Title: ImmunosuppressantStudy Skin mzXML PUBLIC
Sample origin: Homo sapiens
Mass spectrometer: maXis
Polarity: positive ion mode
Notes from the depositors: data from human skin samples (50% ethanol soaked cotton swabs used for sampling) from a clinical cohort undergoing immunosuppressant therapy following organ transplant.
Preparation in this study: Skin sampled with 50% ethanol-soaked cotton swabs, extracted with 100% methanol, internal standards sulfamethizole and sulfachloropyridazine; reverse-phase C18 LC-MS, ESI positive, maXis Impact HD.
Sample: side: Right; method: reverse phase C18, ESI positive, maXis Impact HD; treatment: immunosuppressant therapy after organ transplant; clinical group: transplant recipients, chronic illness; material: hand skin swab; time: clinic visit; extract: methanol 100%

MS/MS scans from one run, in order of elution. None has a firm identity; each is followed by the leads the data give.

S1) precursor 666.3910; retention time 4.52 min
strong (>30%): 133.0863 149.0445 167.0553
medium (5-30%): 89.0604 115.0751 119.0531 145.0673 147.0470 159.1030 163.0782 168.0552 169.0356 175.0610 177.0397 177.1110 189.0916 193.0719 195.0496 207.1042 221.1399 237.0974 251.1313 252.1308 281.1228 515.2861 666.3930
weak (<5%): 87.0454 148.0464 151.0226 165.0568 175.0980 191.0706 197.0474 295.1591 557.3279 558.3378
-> By mass alone: 168.0552 C10H6N3+, 89.0604 C4H9O2+. Commonly read as 89.0604 (polyethylene glycol unit), though other structures fit.

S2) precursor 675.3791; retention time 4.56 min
strong (>30%): 167.0554 [C5H11O6+] 195.0491 [C6H11O7+]
medium (5-30%): 115.0753 [C6H11O2+] 133.0857 147.0472 149.0445 [C5H9O5+] 150.0467 151.0259 168.0577 169.0346 [C4H9O7+] 170.0344 175.0602 [C7H11O5+] 177.0398 [C6H9O6+] 193.0687 222.0728 237.0965 [C9H17O7+] 269.1380 [C14H21O5+] 672.3453 673.3466
weak (<5%): 109.1079 119.0520 121.0625 137.0586 163.0391 [C9H7O3+] 176.0644 178.0419 191.0738 671.3478
-> Best ion formula, uncertain: C30H59O16+. This spectrum alone may not be enough to confirm it. (p = 0.56)

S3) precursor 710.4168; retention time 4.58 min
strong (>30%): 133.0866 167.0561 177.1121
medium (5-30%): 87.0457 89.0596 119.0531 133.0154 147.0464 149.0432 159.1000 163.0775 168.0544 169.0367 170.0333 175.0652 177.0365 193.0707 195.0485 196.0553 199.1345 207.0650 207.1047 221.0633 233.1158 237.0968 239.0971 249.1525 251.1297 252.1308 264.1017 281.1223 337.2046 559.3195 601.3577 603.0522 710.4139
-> By mass alone: 89.0596 C4H9O2+. Commonly read as 89.0596 (polyethylene glycol unit), though other structures fit.

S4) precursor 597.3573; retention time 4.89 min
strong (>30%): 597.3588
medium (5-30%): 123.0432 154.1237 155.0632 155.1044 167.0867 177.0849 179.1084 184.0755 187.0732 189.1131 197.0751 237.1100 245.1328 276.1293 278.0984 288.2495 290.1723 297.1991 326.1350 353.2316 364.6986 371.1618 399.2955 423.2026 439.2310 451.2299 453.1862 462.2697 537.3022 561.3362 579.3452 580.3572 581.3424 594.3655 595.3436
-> Precursor loses H2O to 579.3452, 2 H2O to 561.3362. By mass alone: 167.0867 C13H11+, 154.1237 C9H16NO+.

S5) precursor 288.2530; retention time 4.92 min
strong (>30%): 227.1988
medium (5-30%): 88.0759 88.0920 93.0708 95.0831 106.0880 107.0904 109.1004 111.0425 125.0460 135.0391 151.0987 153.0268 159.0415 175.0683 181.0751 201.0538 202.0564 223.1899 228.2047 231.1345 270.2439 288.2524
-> Best ion formula, uncertain: C16H34NO3+. This spectrum alone may not be enough to confirm it.

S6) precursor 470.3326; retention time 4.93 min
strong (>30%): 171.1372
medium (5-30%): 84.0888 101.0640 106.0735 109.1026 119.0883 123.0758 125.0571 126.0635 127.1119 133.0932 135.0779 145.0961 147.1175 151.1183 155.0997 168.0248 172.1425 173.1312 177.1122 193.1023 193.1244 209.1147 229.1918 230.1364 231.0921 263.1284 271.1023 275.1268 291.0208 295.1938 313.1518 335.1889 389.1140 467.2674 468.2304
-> By mass alone: 147.1175 C11H15+.

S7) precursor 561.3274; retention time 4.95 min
strong (>30%): 171.1379 [C10H19O2+] 213.1107 227.1278 [C12H19O4+]
medium (5-30%): 97.1019 [C7H13+] 125.0960 [C8H13O+] 129.0922 139.0743 153.0916 [C9H13O2+] 157.0853 [C8H13O3+] 167.1092 171.1021 [C9H15O3+] 172.1421 175.0958 [C8H15O4+] 189.1118 [C9H17O4+] 228.1317 231.1211 245.1398 [C12H21O5+] 246.1382 295.1865 355.2119 [C19H31O6+] 369.2248 373.2201 [C19H33O7+] 383.2078 [C20H31O7+] 387.2379 [C20H35O7+] 388.2348 397.2212 [C21H33O7+] 401.2201 419.2273 [C20H35O9+] 525.3032 [C28H45O9+] 543.3154 [C28H47O10+]
weak (<5%): 107.0855 [C8H11+] 135.0813 [C9H11O+] 272.2520 277.1811 [C17H25O3+] 356.2186 374.2257
-> Best ion formula, uncertain: C28H49O11+.

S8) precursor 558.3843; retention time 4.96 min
strong (>30%): 171.1376 [C10H19O2+]
medium (5-30%): 125.0966 [C8H13O+] 157.0872 171.1024 [C9H15O3+] 172.1415 175.0976 [C8H15O4+] 189.1103 227.1262 355.2086 373.2214
weak (<5%): 93.0711 133.0862 213.1133 [C11H17O4+] 387.2378 525.3063
-> [M+NH4]+ of C26H52O11; a weak lead is CCCCCCCC(=O)OCCOCCOCCOCCOCCOCCOCCOCCOCCO or something close to it. Class: Fatty Acyls. (p = 0.51).
Candidates for C26H52O11 [M+NH4]+, with the chance of each: CCCCCCCC(=O)OCCOCCOCCOCCOCCOCCOCCOCCOCCO, p=0.41 | CCCCC(CC)C(=O)OCCOCCOCCOCCOCCOCCOCCOCCOCCO, p=0.18 | none of these, p=0.41

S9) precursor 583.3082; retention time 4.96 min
strong (>30%): 171.1378 [C10H19O2+] 583.3085 [precursor]
medium (5-30%): 125.0966 [C8H13O+] 143.0667 172.1414 183.1002 [C8H16NaO3+] 211.0941 [C9H16NaO4+] 227.1277 [C12H19O4+] 373.2164 395.2051 396.2062 409.2167 423.1972 [C20H32NaO8+] 437.2106 581.3356
weak (<5%): 97.1075 121.1048 133.0727 145.0961 169.0875 171.1758 181.1219 [C11H17O2+] 189.1114 [C9H17O4+] 200.9004 251.1222 269.1386 [C14H21O5+] 276.2053 329.1243 [C15H21O8+] 335.2328 374.2154 387.2499 [C22H36NaO4+] 438.2098 449.4503 492.2764 537.2785 580.3671
-> Best ion formula, uncertain: C28H48NaO11+.

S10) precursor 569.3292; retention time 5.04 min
strong (>30%): 569.3293 [precursor]
medium (5-30%): 97.1018 [C7H13+] 109.0641 [C7H9O+] 121.0653 [C8H9O+] 125.0942 [C6H14NaO+] 151.0732 [C7H12NaO2+] 151.1089 [C8H16NaO+] 189.1086 211.0935 [C9H16NaO4+] 227.1282 [C12H19O4+] 285.1817 [C17H26NaO2+] 291.1975 [C18H27O3+] 317.1679 359.2421 369.2286 [C20H33O6+] 381.2254 382.2276 387.2392 [C20H35O7+] 409.2180 [C20H34NaO7+] 410.2244 411.2386 [C22H35O7+] 499.3045 553.3297 566.3706 567.3126 567.3442
weak (<5%): 79.0546 [C6H7+] 143.1061 [C8H15O2+] 177.1229 212.0964 231.1375 [C15H19O2+] 253.1747 257.1908 [C18H25O+] 267.2001 409.1756 421.2304
-> C28H50NaO10+; most likely C28H50O10 as [M+Na]+. No structure assigned. This ion alone may not settle the call. (p = 0.76)

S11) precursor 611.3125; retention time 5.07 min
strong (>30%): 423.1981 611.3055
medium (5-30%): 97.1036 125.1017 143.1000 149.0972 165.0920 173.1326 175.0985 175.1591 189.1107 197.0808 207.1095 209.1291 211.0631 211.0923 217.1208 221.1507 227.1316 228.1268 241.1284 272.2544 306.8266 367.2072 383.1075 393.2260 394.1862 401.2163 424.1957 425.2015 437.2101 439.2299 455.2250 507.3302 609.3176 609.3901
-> By mass alone: 173.1326 C13H17+, 165.0920 C10H13O2+, 149.0972 C10H13O+.

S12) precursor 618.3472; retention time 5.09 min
strong (>30%): 189.1132 [C9H17O4+] 227.1278 [C12H19O4+] 397.2202 [C21H33O7+] 413.2164 [C21H33O8+] 540.0060 583.3105 [C30H47O11+]
medium (5-30%): 111.0845 123.0816 125.0962 [C8H13O+] 139.1133 141.0907 [C8H13O2+] 153.0877 169.0882 171.1058 187.0940 193.1190 197.1163 [C11H17O3+] 211.0931 228.1299 243.1264 245.1396 [C12H21O5+] 331.9560 333.9535 393.9676 395.2029 398.2300 [C21H34O7+•] 411.2419 415.9740 455.9807 457.9921 475.9971 477.9931 558.0193 565.2914 584.3093 [C29H46NO11+] 615.4291
-> C30H52NO12+; most likely C30H48O12 as [M+NH4]+. No structure assigned. (p = 0.85)

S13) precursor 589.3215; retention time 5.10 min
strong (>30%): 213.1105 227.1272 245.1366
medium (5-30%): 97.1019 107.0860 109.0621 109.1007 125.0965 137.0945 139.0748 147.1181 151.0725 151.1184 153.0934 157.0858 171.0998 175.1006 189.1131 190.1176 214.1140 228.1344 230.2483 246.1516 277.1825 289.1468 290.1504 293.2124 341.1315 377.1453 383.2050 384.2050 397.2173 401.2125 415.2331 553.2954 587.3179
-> Best ion formula, uncertain: C29H49O12+. This ion alone may not settle the call.

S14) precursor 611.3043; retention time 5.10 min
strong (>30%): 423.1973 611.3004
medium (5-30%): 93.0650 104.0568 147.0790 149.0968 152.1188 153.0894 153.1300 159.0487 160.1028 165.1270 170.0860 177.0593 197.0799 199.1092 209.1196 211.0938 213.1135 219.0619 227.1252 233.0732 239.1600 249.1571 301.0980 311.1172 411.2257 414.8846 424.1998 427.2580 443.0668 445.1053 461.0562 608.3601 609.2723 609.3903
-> The ion is C29H48NaO12+. A better scan would help confirm this.

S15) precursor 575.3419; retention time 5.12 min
strong (>30%): 125.0965 [C8H13O+] 171.1020 [C9H15O3+] 189.1118 [C9H17O4+] 227.1274 [C12H19O4+] 245.1373 [C12H21O5+] 369.2262 [C20H33O6+] 387.2374 [C20H35O7+] 415.2317 [C21H35O8+]
medium (5-30%): 97.1013 [C7H13+] 107.0852 [C8H11+] 126.0995 135.0801 [C9H11O+] 143.1069 [C8H15O2+] 153.0917 [C9H13O2+] 163.1103 172.1028 190.1163 191.1181 193.1230 [C12H17O2+] 213.1101 228.1309 259.1693 [C17H23O2+] 295.1907 [C17H27O4+] 311.1258 370.2290 388.2422 389.2318 397.2222 [C21H33O7+] 399.2399 [C21H35O7+] 400.2372 416.2393 539.3220 [C29H47O9+] 540.3201 557.3311 [C29H49O10+] 558.3286 575.3444 [precursor]
-> Best ion formula, uncertain: C29H51O11+.

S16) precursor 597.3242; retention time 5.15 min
strong (>30%): 409.2196 597.3244 [precursor]
medium (5-30%): 125.0971 [C8H13O+] 142.9388 183.0993 [C8H16NaO3+] 189.1129 [C9H17O4+] 211.0962 [C11H15O4+] 227.1273 [C12H19O4+] 311.1236 313.1218 329.1358 410.2237 437.2142 [C21H34NaO8+] 438.2216 [C21H35NaO8+•] 595.3417
weak (<5%): 97.0986 171.1061 190.1189 191.1013 197.0883 205.1272 207.0724 251.0797 295.1893 312.1263 387.2372 411.2227 427.2484 [C26H35O5+] 439.2107 451.2245 453.2431 [C22H38NaO8+] 454.7389 456.7443 513.2175 541.3218 547.1450
-> Best ion formula, uncertain: C29H50NaO11+.
